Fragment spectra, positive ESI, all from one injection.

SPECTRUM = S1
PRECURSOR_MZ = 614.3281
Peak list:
116.070 | 65 [C5H10NO2+]
166.060 | 24
183.149 | 447 [C10H19N2O+]
184.152 | 48
194.055 | 99 [C8H8N3O3+]
211.143 | 335 [C11H19N2O2+]
212.146 | 57
215.140 | 54
229.153 | 108 [C11H21N2O3+]
261.133 | 999
262.138 | 147
289.128 | 439
290.134 | 56
326.207 | 102
327.207 | 24
386.180 | 55 [C19H24N5O4+]
Call: Ion formula probably C30H44N7O7+. It comes off at 6.1 min.

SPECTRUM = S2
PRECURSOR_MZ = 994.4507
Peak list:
229.154 | 151 [C11H21N2O3+]
233.128 | 289 [C13H17N2O2+]
261.123 | 714 [C14H17N2O3+]
262.124 | 124
279.133 | 108
359.119 | 286
376.186 | 999
377.190 | 258
489.166 | 100
489.270 | 168
506.188 | 315
591.277 | 282
592.283 | 113
602.250 | 109
619.271 | 669
620.273 | 246
879.395 | 186
994.450 | 254 [precursor]
Call: Ion formula probably C47H64N9O15+. It comes off at 6.2 min.

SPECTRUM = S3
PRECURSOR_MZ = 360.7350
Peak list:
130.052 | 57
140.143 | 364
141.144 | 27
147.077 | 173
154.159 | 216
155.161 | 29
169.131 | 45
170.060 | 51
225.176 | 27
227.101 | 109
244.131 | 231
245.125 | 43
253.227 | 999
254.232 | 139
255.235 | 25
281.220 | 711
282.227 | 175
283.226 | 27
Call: Low-mass fragments fit 154.159 C10H20N+, 140.143 C9H18N+. It comes off at 6.3 min.

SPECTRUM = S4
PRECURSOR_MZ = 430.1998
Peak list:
120.079 | 60
132.104 | 31
144.081 | 48 [C10H10N+]
169.075 | 31
170.056 | 32
174.057 | 687 [C7H12NO2S+]
175.061 | 57
181.100 | 32
183.147 | 68
188.071 | 34
193.099 | 33
202.053 | 103 [C8H12NO3S+]
229.154 | 999 [C11H21N2O3+]
230.157 | 69
235.098 | 38
299.101 | 43
335.152 | 48 [C15H27O6S+ (loss of C4H5N3)]
382.192 | 45
Call: C19H32N3O6S+; most likely C19H31N3O6S as [M+H]+. No structure assigned. Likely class: Carboxylic acids and derivatives. It comes off at 6.3 min.

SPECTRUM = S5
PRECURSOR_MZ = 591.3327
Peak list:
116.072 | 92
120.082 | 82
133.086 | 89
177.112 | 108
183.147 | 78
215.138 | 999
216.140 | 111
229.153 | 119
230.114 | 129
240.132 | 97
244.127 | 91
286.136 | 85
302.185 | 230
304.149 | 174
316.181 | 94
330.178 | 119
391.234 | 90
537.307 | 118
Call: Not annotated. It comes off at 6.2 min.

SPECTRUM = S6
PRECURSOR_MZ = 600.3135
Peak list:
116.070 | 164 [C5H10NO2+]
133.085 | 284
177.111 | 136
183.148 | 470 [C10H19N2O+]
211.145 | 179
215.134 | 113
227.119 | 207
229.154 | 635 [C11H21N2O3+]
244.094 | 179 [C10H10N7O+]
247.118 | 999
248.120 | 215
255.111 | 438
263.138 | 299 [C14H19N2O3+]
275.114 | 667 [C13H15N4O3+]
276.118 | 164
283.107 | 398 [C16H15N2O3+]
360.189 | 395
372.162 | 276 [C13H22N7O6+]
Call: Ion formula probably C29H42N7O7+. It comes off at 6.3 min.

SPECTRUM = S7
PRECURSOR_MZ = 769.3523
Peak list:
133.086 | 107
166.087 | 69
183.149 | 112 [C10H19N2O+]
211.144 | 56
212.101 | 72
213.122 | 91 [C10H17N2O3+]
215.137 | 45 [C10H19N2O3+]
229.155 | 216 [C14H22NaO+]
230.112 | 66 [C9H16N3O4+]
230.158 | 44
244.129 | 139 [C10H18N3O4+]
245.125 | 100 [C12H18N2NaO2+]
320.159 | 52 [C16H22N3O4+]
344.179 | 66
398.167 | 51
440.246 | 71 [C18H35N5NaO6+]
672.296 | 90 [C34H43N5NaO8+ (loss of C5H7NO)]
769.353 | 999 [precursor]
Call: Ion formula probably C39H50N6NaO9+. Another ion of the same compound would help confirm this. It comes off at 6.0 min.

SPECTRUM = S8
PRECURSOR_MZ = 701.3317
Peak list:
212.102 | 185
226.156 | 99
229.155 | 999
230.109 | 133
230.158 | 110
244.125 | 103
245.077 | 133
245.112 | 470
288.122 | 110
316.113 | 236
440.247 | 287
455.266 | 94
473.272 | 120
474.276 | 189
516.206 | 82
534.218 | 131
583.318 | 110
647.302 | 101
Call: Losses from the precursor: 3 H2O to 647.302. Formula candidates: C37H48F3N4O4S+ (100% of fragment height). It comes off at 6.3 min.

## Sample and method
Organism or sample type: Staphylococcus aureus
Acquired on: maXis
Setting: anaerobic culture
Treatment: monoculture
Medium: BHI liquid medium
Strain: JE2
Method: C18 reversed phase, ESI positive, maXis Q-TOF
Material: culture supernatant XAD16 extract
Data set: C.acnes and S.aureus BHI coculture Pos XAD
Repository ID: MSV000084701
